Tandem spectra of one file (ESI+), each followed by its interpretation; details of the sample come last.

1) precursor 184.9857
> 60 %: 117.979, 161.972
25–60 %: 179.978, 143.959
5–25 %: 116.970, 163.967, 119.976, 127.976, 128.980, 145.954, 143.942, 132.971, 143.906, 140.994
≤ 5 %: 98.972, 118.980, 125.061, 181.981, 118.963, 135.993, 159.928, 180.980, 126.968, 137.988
Reads as inorganic or metal-containing ion. Observed at 14.7 min.

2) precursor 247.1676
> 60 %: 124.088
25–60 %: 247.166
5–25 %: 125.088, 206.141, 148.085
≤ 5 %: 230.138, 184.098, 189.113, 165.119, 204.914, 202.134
Best ion formula, uncertain: C12H19N6+. Observed at 14.7 min.
Annotated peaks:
m/z 124.088 C6H10N3+
m/z 148.085 C8H10N3+
m/z 206.141 C10H16N5+
m/z 230.138 C12H16N5+
m/z 247.166 C12H19N6+ precursor

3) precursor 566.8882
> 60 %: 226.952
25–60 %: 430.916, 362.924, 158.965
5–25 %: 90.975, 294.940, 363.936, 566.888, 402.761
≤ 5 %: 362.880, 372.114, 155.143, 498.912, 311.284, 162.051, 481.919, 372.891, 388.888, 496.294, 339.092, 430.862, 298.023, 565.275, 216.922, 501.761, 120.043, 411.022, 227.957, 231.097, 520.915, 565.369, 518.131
Reads as inorganic or metal-containing ion. Observed at 14.7 min.

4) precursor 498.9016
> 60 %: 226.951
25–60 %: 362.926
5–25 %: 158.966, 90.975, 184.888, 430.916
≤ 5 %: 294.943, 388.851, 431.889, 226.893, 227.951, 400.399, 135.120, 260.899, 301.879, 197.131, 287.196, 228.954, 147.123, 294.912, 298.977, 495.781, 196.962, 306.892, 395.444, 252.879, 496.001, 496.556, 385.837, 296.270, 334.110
Reads as inorganic or metal-containing ion. Observed at 14.7 min.

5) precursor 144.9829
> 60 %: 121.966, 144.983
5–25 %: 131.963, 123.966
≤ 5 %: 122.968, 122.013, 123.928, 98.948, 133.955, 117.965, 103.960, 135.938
Reads as inorganic or metal-containing ion. Observed at 14.6 min.

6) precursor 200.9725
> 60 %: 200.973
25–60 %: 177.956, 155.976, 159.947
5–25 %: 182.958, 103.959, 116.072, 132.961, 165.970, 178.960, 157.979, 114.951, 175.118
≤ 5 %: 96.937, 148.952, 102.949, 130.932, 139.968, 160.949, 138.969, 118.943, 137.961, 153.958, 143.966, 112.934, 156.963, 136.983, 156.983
Reads as inorganic or metal-containing ion. Observed at 14.7 min.

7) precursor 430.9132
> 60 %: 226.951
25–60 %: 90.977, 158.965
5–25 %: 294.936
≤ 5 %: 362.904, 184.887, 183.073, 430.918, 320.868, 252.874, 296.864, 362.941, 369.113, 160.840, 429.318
Reads as inorganic or metal-containing ion. Observed at 14.7 min.

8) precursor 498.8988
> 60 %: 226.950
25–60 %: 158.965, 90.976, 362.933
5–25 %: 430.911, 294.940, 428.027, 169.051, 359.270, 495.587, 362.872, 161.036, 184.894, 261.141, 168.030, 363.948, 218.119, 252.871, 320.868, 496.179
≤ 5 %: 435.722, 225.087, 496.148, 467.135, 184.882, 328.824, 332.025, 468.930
Reads as inorganic or metal-containing ion. Observed at 14.7 min.

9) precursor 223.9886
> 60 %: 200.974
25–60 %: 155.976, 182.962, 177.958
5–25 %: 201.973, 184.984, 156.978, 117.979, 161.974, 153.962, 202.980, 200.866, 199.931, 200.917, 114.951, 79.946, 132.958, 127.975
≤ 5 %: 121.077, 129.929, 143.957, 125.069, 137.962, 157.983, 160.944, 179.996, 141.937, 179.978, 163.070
Reads as inorganic or metal-containing ion. This scan alone may not settle the call. Observed at 14.7 min.

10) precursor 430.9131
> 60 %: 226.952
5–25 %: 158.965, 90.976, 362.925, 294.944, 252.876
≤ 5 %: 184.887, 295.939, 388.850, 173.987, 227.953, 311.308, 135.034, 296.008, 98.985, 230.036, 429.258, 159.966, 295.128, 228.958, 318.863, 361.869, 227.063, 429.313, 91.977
Reads as inorganic or metal-containing ion. Observed at 14.7 min.

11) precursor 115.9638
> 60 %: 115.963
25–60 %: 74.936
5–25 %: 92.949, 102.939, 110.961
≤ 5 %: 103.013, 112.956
Reads as inorganic or metal-containing ion. Observed at 14.7 min.

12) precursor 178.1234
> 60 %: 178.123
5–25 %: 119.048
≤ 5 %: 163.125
The ion is C11H16NO+. This scan alone may not settle the call. Observed at 14.7 min.
Annotated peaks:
m/z 119.048 C8H7O+
m/z 178.123 C11H16NO+ precursor

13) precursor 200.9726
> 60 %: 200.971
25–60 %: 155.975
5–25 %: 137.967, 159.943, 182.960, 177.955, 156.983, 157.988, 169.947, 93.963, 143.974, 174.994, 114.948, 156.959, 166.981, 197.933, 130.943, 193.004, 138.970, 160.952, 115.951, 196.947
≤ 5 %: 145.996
Reads as inorganic or metal-containing ion. This scan alone may not settle the call. Observed at 14.7 min.

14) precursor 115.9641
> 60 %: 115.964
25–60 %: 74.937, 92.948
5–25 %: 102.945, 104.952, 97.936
Reads as inorganic or metal-containing ion. This scan alone may not settle the call. Observed at 14.7 min.

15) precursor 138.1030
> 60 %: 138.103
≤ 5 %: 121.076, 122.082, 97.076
The ion is C7H12N3+. This scan alone may not settle the call. Observed at 14.6 min.
Annotated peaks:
m/z 97.076 C5H9N2+
m/z 121.076 C7H9N2+
m/z 138.103 C7H12N3+ precursor

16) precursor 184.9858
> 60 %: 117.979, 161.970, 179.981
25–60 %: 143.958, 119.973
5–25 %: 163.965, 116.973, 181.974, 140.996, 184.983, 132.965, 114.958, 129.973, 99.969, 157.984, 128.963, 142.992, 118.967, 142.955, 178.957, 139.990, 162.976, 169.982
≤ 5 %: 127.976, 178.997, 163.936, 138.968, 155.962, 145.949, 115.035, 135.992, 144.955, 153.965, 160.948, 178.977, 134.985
Reads as inorganic or metal-containing ion. Observed at 14.7 min.

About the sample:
Organism or sample type: Mus musculus
MS platform: maXis
Preparation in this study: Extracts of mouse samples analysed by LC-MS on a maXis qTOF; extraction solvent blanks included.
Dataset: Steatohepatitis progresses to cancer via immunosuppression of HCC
